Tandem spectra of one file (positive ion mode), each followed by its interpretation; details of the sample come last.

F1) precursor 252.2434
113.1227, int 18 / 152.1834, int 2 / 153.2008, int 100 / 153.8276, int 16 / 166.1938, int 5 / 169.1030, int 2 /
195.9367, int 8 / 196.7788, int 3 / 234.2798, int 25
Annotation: Composition C15H30N3+; not identified further. This scan alone may not settle the call. Much of the strong signal is not assigned to this ion. RT = 13.4 min

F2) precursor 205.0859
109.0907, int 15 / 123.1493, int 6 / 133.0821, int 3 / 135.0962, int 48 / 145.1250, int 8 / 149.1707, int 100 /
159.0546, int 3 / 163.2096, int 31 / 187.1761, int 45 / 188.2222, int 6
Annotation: Tentative composition C12H13O3+. This scan alone may not settle the call. Much of the strong signal is not assigned to this ion. RT = 13.5 min

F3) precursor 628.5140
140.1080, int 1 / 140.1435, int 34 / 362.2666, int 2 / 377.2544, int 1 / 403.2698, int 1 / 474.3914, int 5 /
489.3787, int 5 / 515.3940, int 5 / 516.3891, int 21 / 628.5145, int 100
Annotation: Candidate ion formulas, none certain: C36H70NO7+, score 0.56. If C36H70NO7+: assigned ions: 516.3891 C28H54NO7+, 515.3940 C29H55O7+, 489.3787 C27H53O7+, 377.2544 C19H37O7+, 140.1435 C9H18N+, 140.1080 C8H14NO+. RT = 13.6 min

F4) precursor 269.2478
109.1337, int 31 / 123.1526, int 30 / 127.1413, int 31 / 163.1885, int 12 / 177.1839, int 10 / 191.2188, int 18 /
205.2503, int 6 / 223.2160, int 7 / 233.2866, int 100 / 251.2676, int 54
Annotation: Composition C17H33O2+; not identified further. This scan alone may not settle the call. Much of the strong signal is not assigned to this ion. RT = 13.7 min

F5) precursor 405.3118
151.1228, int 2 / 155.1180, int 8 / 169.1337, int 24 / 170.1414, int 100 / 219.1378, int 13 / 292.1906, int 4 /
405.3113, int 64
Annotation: Tentative composition C24H41N2O3+. This scan alone may not settle the call. RT = 13.7 min.
Peak assignments: 155.1180 C8H15N2O+; 169.1337 C9H17N2O+; 219.1378 C14H19O2+; 405.3113 precursor

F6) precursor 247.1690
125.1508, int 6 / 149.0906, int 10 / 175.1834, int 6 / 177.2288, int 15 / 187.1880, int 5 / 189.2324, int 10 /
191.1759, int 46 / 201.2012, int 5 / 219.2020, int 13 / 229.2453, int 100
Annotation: Composition C16H23O2+; not identified further. This scan alone may not settle the call. Much of the strong signal is not assigned to this ion. RT = 13.8 min

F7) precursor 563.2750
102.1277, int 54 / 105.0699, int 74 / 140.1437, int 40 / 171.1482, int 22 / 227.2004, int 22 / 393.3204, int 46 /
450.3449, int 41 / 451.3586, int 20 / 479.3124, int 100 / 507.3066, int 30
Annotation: Fragments with one fitting formula: 140.1437 C9H18N+, 105.0699 C8H9+, 102.1277 C6H16N+. RT = 13.8 min

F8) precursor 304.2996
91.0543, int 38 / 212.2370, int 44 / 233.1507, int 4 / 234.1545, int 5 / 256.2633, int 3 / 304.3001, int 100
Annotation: [M]+ of C21H38N; a weak lead is Benzododecinium, CCCCCCCCCCCC[N+](C)(C)Cc1ccccc1 or something close to it. RT = 14.0 min.
Candidates for C21H38N [M]+, with the chance of each: Benzododecinium, CCCCCCCCCCCC[N+](C)(C)Cc1ccccc1 (61%); none of these (39%)
Peak assignments: 91.0543 C7H7+; 212.2370 C14H30N+; 304.3001 precursor

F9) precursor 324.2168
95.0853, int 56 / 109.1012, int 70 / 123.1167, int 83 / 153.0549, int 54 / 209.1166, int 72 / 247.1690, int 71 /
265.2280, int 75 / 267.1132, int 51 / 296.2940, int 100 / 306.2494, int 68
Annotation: Tentative composition C18H30NO4+. RT = 14.2 min.
Peak assignments: 95.0853 C7H11+; 109.1012 C8H13+; 123.1167 C9H15+; 153.0549 C8H9O3+; 209.1166 C12H17O3+; 247.1690 C16H23O2+

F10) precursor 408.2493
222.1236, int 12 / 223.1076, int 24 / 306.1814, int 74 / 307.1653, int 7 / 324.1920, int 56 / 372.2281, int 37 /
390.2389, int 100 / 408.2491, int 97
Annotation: Tentative composition C21H34N3O5+. RT = 14.4 min.
Peak assignments: 222.1236 C11H16N3O2+; 223.1076 C11H15N2O3+; 306.1814 C16H24N3O3+; 307.1653 C16H23N2O4+; 324.1920 C16H26N3O4+; 372.2281 C21H30N3O3+; 390.2389 C21H32N3O4+; 408.2491 precursor

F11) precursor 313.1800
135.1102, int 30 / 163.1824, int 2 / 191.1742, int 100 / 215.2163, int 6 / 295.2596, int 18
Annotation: Composition C20H25O3+; not identified further. This scan alone may not settle the call. Much of the strong signal is not assigned to this ion. RT = 14.5 min

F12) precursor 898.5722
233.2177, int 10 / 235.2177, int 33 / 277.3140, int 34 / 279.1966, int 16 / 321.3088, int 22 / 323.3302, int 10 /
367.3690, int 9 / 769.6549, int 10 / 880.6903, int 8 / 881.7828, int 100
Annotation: Composition C44H84NO17+; not identified further. This scan alone may not settle the call. Much of the strong signal is not assigned to this ion. RT = 14.5 min

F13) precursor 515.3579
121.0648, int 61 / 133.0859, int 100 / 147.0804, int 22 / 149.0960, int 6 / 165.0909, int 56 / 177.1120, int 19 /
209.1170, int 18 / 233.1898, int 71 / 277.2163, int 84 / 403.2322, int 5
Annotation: [M+H]+ of C28H50O8; best candidate, uncertain: CC(C)(C)CC(C)(C)c1ccc(OCCOCCOCCOCCOCCOCCOCCO)cc1. RT = 14.6 min.
Candidates for C28H50O8 [M+H]+, with the chance of each: CC(C)(C)CC(C)(C)c1ccc(OCCOCCOCCOCCOCCOCCOCCO)cc1 (67%); CCCCCCCCc1ccc(OCCOCCOCCOCCOCCOCCOCCO)cc1 (3%); none of these (30%)
Peak assignments: 121.0648 C8H9O+; 147.0804 C10H11O+; 149.0960 C10H13O+; 165.0909 C10H13O2+; 209.1170 C12H17O3+; 233.1898 C16H25O+; 277.2163 C18H29O2+; 403.2322 C20H35O8+

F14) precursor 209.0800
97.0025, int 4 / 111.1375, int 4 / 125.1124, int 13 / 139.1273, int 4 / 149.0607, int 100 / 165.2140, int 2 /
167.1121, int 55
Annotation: Tentative composition C11H13O4+. RT = 14.6 min.
Candidates for C11H12O4 [M+H]+, with the chance of each: methyl 4-(2-methoxy-2-oxoethyl)benzoate, COC(=O)Cc1ccc(C(=O)OC)cc1 (12%); none of these (88%)
Peak assignments: 149.0607 C9H9O2+

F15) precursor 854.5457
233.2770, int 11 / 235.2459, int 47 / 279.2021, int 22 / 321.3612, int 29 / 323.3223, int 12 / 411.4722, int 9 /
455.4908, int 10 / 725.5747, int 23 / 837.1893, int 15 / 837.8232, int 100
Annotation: Composition C42H80NO16+; not identified further. This scan alone may not settle the call. Much of the strong signal is not assigned to this ion. RT = 14.7 min

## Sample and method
Species: Homo sapiens
MS platform: LTQ Orbitrap Velos
Study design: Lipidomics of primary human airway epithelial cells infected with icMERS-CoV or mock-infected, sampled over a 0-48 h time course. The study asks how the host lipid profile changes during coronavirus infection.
Time: 48 h
Method: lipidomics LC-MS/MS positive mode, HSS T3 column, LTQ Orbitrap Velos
Treatment: icMERS-CoV infection
Material: primary human airway epithelial cells
Project: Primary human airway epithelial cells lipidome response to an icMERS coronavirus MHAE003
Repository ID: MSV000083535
